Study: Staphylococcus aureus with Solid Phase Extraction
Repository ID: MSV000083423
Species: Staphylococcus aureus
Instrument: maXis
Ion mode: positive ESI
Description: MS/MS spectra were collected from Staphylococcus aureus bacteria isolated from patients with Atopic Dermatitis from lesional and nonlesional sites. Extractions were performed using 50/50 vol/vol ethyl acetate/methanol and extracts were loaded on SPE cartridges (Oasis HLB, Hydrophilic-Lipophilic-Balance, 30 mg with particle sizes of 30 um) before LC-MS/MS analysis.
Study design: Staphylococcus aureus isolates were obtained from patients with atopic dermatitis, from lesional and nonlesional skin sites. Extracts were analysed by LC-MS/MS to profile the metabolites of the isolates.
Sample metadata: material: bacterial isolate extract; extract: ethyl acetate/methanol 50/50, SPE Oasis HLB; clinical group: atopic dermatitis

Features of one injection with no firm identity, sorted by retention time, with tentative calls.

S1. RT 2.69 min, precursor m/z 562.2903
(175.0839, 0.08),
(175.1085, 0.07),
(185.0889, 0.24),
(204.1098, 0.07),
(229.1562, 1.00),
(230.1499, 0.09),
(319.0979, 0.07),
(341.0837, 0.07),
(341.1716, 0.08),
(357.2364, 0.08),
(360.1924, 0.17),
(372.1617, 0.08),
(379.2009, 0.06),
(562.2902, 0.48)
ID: Ion C24H44N5O8S+, likely [M+H]+ of C24H43N5O8S; structure open. A better scan would help confirm this.
Peaks: 175.1085 C7H15N2O3+ | 230.1499 C10H20N3O3+ | 319.0979 C12H19N2O6S+ | 562.2902 precursor

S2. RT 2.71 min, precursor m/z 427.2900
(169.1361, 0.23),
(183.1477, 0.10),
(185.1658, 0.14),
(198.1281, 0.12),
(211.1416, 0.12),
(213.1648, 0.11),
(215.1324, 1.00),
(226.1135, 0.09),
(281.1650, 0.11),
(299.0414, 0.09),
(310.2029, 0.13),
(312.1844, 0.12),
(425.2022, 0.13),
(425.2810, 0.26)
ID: The ion is C21H39N4O5+. A better scan would help confirm this.

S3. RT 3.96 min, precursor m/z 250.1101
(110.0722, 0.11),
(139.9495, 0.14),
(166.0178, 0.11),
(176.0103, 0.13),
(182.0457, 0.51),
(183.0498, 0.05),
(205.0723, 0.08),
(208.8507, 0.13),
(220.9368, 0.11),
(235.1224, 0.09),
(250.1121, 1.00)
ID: Tentative composition C11H16N5S+. A better scan would help confirm this.

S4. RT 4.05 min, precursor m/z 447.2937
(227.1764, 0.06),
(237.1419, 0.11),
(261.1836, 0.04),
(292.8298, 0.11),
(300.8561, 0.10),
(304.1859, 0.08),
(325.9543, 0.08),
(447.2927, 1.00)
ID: Tentative composition C21H44NaO8+. Another ion of the same compound would help confirm this.

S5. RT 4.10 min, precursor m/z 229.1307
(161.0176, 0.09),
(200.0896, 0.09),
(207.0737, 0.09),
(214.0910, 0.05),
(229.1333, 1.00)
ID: Tentative composition C14H17N2O+. A better scan would help confirm this.

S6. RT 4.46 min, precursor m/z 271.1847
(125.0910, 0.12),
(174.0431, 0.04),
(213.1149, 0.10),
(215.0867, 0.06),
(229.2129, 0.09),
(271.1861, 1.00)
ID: The ion is C13H28NaO4+. Another ion of the same compound would help confirm this.

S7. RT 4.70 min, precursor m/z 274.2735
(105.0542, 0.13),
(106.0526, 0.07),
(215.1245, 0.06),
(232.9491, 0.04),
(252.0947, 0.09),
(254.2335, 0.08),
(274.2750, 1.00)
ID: Tentative composition C16H36NO2+. A better scan would help confirm this.

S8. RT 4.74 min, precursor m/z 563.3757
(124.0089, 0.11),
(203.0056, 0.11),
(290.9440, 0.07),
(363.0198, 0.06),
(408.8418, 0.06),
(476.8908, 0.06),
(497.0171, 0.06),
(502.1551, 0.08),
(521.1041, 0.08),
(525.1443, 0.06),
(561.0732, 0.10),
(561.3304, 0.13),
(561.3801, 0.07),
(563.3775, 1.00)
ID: Tentative composition C27H56NaO10+. Another ion of the same compound would help confirm this.

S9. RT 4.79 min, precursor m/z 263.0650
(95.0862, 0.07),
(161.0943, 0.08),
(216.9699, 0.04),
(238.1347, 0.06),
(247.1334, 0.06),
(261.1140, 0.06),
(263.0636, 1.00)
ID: Tentative composition C15H12NaO3+. Another ion of the same compound would help confirm this.

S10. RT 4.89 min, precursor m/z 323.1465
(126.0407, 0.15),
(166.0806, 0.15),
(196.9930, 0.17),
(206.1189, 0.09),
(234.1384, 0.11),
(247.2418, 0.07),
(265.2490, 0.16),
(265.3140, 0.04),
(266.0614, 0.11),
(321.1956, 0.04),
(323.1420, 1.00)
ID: Tentative composition C15H24NaO6+. A better scan would help confirm this.

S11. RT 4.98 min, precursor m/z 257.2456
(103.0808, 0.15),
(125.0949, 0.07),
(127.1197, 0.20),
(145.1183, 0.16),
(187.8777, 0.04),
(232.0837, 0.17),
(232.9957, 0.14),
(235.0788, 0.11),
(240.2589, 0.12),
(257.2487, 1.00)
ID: Tentative composition C16H33O2+. A better scan would help confirm this. Much of the strong signal is not assigned to this ion.

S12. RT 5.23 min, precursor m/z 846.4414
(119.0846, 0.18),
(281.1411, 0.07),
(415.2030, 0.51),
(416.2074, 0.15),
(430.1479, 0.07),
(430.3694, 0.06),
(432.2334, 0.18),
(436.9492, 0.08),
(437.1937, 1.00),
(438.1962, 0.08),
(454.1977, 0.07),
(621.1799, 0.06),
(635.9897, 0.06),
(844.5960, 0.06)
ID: Tentative composition C48H64NO12+. Another ion of the same compound would help confirm this.
Peaks: 119.0846 C9H11+ | 415.2030 C31H27O+ | 430.1479 C22H24NO8+ | 430.3694 C28H48NO2+ | 437.1937 C26H29O6+ | 454.1977 C29H28NO4+

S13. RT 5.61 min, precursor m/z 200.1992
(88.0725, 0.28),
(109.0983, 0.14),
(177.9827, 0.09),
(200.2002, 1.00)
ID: Tentative composition C12H26NO+.

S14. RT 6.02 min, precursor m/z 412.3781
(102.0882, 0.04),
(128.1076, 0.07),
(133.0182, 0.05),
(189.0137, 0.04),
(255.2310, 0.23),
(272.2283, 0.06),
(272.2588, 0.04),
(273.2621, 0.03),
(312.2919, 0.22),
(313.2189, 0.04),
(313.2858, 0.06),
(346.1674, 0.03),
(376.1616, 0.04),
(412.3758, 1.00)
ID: Tentative composition C25H50NO3+.
Peaks: 128.1076 C7H14NO+ | 255.2310 C16H31O2+ | 272.2588 C16H34NO2+ | 312.2919 C19H38NO2+ | 313.2858 C23H37+ (C2H13NO3 lost) | 412.3758 precursor

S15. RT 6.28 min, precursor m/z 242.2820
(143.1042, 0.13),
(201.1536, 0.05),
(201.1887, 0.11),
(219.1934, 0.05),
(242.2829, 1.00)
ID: Tentative composition C16H36N+.

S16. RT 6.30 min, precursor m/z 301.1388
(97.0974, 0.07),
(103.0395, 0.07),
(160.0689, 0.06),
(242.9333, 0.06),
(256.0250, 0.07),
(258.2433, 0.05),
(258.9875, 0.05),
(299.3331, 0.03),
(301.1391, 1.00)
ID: Tentative composition C16H22NaO4+. A better scan would help confirm this.

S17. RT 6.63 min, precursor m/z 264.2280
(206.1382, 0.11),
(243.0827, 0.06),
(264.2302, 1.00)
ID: Tentative composition C15H31NNaO+. Another ion of the same compound would help confirm this.

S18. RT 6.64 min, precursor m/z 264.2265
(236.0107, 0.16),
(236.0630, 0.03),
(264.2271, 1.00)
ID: Tentative composition C15H31NNaO+. Another ion of the same compound would help confirm this.

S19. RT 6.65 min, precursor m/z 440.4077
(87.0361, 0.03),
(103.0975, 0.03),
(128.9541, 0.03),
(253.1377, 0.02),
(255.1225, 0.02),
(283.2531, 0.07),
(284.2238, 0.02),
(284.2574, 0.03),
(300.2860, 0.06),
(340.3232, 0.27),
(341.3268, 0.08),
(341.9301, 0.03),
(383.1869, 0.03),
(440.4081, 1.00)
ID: Ion C27H54NO3+, likely [M+H]+ of C27H53NO3; structure open. A better scan would help confirm this.
Chance of each structure for C27H53NO3 [M+H]+: 17% CCCCCCCCCCCCCCCC(=O)OCCN1C(C)(C)CC(O)CC1(C)C (in silico) | 83% not listed
Peaks: 284.2238 C16H30NO3+ | 300.2860 C18H38NO2+ | 340.3232 C21H42NO2+ | 440.4081 precursor

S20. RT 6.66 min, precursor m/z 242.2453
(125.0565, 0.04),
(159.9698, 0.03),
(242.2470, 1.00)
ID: Tentative composition C15H32NO+. A better scan would help confirm this.

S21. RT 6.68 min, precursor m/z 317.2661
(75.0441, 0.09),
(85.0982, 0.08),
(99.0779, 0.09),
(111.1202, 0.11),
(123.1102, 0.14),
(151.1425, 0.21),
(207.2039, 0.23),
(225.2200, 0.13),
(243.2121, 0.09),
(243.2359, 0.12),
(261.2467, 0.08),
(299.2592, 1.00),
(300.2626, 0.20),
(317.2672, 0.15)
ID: Tentatively the lipid MG 15:0 (C18H36O4, [M+H]+).
Peaks: 75.0441 C3H7O2+ | 225.2200 C15H29O+ (C3H8O3 lost) | 299.2592 C18H35O3+ (H2O lost) | 317.2672 precursor

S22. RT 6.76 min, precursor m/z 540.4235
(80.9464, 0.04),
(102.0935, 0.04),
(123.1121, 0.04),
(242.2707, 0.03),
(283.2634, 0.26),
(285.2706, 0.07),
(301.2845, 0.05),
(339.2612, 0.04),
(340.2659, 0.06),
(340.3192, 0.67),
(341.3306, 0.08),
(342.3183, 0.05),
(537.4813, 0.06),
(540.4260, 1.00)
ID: Tentative composition C31H58NO6+.
Peaks: 283.2634 C18H35O2+ | 301.2845 C22H37+ | 340.3192 C21H42NO2+ | 540.4260 precursor

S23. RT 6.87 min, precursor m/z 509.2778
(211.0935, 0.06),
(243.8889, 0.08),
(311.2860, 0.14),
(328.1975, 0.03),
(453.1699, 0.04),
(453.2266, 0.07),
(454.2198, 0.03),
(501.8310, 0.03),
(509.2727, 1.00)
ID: Tentative composition C29H43NaO4P+. Another ion of the same compound would help confirm this.

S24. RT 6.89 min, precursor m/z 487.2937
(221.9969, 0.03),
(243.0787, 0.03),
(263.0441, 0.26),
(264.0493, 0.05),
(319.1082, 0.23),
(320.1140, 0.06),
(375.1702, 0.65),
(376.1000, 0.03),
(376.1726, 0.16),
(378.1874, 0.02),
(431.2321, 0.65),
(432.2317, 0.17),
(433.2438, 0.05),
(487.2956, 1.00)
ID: Tentatively CC(C)(C)c1cc2c(c(C(C)(C)C)c1)OP(=O)(O)Oc1c(cc(C(C)(C)C)cc1C(C)(C)C)C2 (C29H43O4P, [M+H]+). Class: Organic phosphoric acids and derivatives.
Chance of each structure for C29H43O4P [M+H]+: 56% CC(C)(C)c1cc2c(c(C(C)(C)C)c1)OP(=O)(O)Oc1c(cc(C(C)(C)C)cc1C(C)(C)C)C2 | 3% COP1(=O)Oc2c(cc(C(C)(C)C)cc2C(C)(C)C)-c2cc(C(C)(C)C)cc(C(C)(C)C)c2O1 | 3% CC(C)(C)c1cc(C(C)(C)C)c2cc1Cc1cc(c(C(C)(C)C)cc1C(C)(C)C)OP(=O)(O)O2 | 38% not listed
Peaks: 263.0441 C13H12O4P+ | 319.1082 C17H20O4P+ | 375.1702 C21H28O4P+ | 431.2321 C25H36O4P+ (C4H8 lost) | 433.2438 C25H38O4P+ (C4H6 lost) | 487.2956 precursor

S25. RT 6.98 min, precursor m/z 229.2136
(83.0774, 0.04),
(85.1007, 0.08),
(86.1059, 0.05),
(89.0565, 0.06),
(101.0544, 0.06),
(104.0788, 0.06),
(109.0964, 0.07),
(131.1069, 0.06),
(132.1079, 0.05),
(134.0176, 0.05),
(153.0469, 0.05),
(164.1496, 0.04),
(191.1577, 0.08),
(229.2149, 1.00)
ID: The ion is C14H29O2+. A better scan would help confirm this.

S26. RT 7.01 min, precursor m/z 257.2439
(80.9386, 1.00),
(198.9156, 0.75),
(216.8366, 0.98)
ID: Tentative composition C16H33O2+. A better scan would help confirm this.

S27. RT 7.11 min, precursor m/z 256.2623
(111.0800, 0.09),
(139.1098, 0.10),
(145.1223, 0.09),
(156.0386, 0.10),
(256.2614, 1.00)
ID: Tentative composition C16H34NO+.
Peaks: 111.0800 C7H11O+ | 139.1098 C9H15O+ | 256.2614 precursor

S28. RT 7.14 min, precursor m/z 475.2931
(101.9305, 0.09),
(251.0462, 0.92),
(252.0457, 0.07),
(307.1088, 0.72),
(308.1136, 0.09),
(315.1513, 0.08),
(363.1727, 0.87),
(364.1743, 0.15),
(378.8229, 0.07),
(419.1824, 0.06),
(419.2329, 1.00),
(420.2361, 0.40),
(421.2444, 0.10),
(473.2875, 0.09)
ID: Tentatively bis(2,4-ditert-butylphenyl) hydrogen phosphate, CC(C)(C)c1ccc(OP(=O)(O)Oc2ccc(C(C)(C)C)cc2C(C)(C)C)c(C(C)(C)C)c1 (C28H43O4P, [M+H]+). Class: Organic phosphoric acids and derivatives.
Chance of each structure for C28H43O4P [M+H]+: 56% bis(2,4-ditert-butylphenyl) hydrogen phosphate, CC(C)(C)c1ccc(OP(=O)(O)Oc2ccc(C(C)(C)C)cc2C(C)(C)C)c(C(C)(C)C)c1 | 44% not listed
Peaks: 307.1088 C16H20O4P+ | 363.1727 C20H28O4P+ | 419.2329 C24H36O4P+ (C4H8 lost) | 421.2444 C24H38O4P+ (C4H6 lost)

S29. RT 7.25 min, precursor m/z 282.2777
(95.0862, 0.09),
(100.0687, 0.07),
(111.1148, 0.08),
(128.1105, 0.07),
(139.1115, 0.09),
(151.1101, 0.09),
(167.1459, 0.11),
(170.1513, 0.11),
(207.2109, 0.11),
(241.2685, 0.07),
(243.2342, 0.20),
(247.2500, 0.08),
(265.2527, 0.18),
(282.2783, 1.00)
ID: Tentative composition C18H36NO+. A better scan would help confirm this.
